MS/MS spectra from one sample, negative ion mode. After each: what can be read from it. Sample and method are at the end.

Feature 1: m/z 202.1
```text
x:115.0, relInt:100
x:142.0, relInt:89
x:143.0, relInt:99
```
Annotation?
Ion formula C11H8NO3-; adduct and structure open. A better scan would help confirm this. Estimated probability 0.98. tR 330 s.

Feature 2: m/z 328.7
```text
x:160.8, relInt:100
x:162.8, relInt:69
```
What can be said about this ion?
Reads as inorganic or metal-containing ion. A better scan would help confirm this. Estimated probability 0.78. tR 283 s.

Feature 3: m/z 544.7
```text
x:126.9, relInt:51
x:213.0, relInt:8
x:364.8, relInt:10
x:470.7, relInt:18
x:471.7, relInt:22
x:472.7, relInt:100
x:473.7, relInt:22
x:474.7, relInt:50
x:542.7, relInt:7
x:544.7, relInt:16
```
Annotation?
Reads as inorganic or metal-containing ion. A better scan would help confirm this. Estimated probability 0.78. tR 354 s.

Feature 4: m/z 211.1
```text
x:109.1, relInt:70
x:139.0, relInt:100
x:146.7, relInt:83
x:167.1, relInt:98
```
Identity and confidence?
Ion formula C12H19O3-; adduct and structure open. A better scan would help confirm this. tR 405 s.

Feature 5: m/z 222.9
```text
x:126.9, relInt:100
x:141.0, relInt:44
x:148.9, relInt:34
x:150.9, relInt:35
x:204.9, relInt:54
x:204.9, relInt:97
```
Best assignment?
Reads as inorganic or metal-containing ion. A better scan would help confirm this. Estimated probability 0.78. tR 27 s.

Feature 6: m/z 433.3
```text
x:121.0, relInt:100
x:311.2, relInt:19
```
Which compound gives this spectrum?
Ion formula probably C25H37O6-. A better scan would help confirm this. Estimated probability 0.69. tR 416 s.

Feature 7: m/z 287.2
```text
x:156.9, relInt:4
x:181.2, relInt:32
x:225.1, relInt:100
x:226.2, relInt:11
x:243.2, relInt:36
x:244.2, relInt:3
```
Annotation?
Ion C15H27O5-, likely [M-H]- of C15H28O5; structure open. A better scan would help confirm this. Estimated probability 0.92. tR 323 s.
Possible structures for C15H28O5 [M-H]- (probability): 13-(2-hydroxyethoxy)-13-oxotridecanoic acid, O=C(O)CCCCCCCCCCCC(=O)OCCO (in silico): 21% | something else: 79%

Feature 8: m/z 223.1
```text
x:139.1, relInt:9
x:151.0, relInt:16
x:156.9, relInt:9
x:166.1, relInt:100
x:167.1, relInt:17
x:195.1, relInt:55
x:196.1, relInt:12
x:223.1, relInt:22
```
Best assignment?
Ion formula probably C13H19O3-. A better scan would help confirm this. Estimated probability 0.87. tR 387 s.

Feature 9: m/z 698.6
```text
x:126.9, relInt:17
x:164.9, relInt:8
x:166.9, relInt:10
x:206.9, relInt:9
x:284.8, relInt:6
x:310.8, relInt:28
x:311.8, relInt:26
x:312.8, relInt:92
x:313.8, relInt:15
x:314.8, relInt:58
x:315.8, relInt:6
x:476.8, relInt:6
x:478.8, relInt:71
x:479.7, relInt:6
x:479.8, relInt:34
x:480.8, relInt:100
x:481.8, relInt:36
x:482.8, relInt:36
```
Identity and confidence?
Reads as inorganic or metal-containing ion. A better scan would help confirm this. Estimated probability 0.78. tR 378 s.

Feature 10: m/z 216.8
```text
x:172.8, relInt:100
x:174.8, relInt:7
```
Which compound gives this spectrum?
Ion formula probably C2HBr2O2-. The selected precursor is its M+2 isotope peak. tR 30 s.

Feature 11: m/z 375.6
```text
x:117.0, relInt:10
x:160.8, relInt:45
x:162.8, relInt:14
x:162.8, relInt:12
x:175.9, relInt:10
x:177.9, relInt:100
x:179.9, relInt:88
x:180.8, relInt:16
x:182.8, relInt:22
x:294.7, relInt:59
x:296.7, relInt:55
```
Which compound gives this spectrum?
Reads as inorganic or metal-containing ion. A better scan would help confirm this. Estimated probability 0.78. tR 26 s.

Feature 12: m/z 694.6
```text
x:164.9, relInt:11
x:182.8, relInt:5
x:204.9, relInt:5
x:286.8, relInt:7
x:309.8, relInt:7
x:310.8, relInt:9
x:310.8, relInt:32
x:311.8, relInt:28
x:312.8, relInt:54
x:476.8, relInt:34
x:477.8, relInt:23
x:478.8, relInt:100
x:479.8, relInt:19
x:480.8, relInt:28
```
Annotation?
Reads as inorganic or metal-containing ion. A better scan would help confirm this. Estimated probability 0.78. tR 379 s.

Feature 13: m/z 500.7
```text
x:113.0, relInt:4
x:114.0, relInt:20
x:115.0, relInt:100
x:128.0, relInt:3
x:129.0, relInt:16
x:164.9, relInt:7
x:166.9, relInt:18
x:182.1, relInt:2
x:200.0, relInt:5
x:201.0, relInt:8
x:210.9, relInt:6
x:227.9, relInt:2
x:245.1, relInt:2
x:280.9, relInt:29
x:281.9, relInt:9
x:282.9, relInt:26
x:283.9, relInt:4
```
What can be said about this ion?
Reads as inorganic or metal-containing ion. A better scan would help confirm this. Estimated probability 0.78. tR 315 s.

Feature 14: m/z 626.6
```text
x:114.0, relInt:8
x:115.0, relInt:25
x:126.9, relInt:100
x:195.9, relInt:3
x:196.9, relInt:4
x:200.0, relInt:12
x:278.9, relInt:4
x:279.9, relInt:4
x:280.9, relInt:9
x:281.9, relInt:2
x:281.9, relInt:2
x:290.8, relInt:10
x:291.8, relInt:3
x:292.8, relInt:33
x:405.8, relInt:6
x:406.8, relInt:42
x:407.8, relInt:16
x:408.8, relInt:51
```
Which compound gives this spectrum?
Reads as inorganic or metal-containing ion. A better scan would help confirm this. Estimated probability 0.78. tR 354 s.

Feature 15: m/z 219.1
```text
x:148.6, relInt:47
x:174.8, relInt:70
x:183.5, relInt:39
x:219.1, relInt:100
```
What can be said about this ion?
Ion formula C14H19O2-; adduct and structure open. A better scan would help confirm this. tR 343 s.

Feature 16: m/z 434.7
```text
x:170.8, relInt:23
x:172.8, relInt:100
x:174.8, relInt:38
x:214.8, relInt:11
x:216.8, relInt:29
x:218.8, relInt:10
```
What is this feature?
Reads as inorganic or metal-containing ion. A better scan would help confirm this. Estimated probability 0.78. tR 33 s.

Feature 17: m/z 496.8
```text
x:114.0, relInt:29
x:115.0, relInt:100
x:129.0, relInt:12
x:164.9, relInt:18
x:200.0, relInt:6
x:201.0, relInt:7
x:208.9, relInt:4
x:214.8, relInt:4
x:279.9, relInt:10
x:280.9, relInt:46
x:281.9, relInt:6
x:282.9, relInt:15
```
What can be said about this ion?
Reads as inorganic or metal-containing ion. A better scan would help confirm this. Estimated probability 0.78. tR 315 s.

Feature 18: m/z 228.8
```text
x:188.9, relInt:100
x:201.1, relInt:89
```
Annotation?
Reads as inorganic or metal-containing ion. A better scan would help confirm this. Estimated probability 0.78. tR 318 s.

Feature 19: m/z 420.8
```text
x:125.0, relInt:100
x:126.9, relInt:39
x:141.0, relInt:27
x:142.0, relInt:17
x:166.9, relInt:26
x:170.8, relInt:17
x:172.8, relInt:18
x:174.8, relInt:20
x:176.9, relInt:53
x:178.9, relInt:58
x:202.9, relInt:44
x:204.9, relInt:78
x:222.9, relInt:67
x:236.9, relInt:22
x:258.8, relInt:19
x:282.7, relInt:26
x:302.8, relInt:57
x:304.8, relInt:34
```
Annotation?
Reads as inorganic or metal-containing ion. A better scan would help confirm this. Estimated probability 0.78. tR 33 s.

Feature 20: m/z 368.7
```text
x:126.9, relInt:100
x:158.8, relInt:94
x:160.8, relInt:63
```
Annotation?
Reads as inorganic or metal-containing ion. A better scan would help confirm this. Estimated probability 0.78. tR 298 s.

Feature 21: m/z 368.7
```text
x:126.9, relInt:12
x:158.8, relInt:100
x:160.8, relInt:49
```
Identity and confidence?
Reads as inorganic or metal-containing ion. A better scan would help confirm this. Estimated probability 0.78. tR 315 s.

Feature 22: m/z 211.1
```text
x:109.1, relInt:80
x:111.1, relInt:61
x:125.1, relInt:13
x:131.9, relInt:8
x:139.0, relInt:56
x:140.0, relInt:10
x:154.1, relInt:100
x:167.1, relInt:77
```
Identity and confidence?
Ion C12H19O3-, likely [M-H]- of C12H20O3; structure open. A better scan would help confirm this. Estimated probability 0.92. tR 408 s.

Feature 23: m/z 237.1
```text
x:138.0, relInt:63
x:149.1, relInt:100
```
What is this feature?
Ion formula C13H17O4-; adduct and structure open. A better scan would help confirm this. Estimated probability 0.93. tR 397 s.

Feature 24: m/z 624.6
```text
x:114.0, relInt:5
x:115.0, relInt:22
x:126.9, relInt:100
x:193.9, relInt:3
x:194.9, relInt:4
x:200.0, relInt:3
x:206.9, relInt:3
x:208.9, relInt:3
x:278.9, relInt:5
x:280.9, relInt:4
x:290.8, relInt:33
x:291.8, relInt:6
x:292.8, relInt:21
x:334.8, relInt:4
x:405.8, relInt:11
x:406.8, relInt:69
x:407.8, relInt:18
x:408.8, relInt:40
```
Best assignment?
Reads as inorganic or metal-containing ion. A better scan would help confirm this. Estimated probability 0.78. tR 352 s.

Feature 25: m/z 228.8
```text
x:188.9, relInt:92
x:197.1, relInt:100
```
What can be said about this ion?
Reads as inorganic or metal-containing ion. A better scan would help confirm this. Estimated probability 0.78. tR 315 s.

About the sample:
Source: Asparagopsis taxiformis
Instrument: Bruker timsTOF
Time: Summer
Material: gametophyte thalli
Sampling year: 2022
Run details: fractiontype: D'; chromatography: Reversed phase; Phenomenex Kinetex C18 (50 x 2.1mm,1.7um); temp: 24
Dataset: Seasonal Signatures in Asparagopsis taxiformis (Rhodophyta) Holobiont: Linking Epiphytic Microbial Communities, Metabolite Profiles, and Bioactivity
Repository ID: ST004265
